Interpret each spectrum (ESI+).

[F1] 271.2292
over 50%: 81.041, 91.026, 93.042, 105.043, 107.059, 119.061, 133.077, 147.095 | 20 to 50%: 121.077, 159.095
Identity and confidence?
No confident match or formula. RT 8.3 min.

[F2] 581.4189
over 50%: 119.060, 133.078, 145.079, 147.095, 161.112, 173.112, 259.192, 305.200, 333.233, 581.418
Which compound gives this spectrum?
By mass alone: 119.060 C7H7N2+. RT 8.2 min.

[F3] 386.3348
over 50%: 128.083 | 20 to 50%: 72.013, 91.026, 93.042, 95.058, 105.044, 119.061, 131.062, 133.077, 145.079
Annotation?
By mass alone: 119.061 C7H7N2+. RT 8.4 min.

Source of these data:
Source: Sarcophyton glaucum
Instrument: maXis
Preparation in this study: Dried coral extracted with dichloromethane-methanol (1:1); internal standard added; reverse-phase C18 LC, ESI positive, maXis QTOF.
This injection: extract: dichloromethane-methanol (1:1); material: soft coral tissue, dried; latitude and longitude as deposited: 7.70 N, 134.56 E; method: C18 reverse phase, ESI positive, maXis; genotype: clade D
Data set: Sarcophyton coral samples from Palau
Keywords: coral
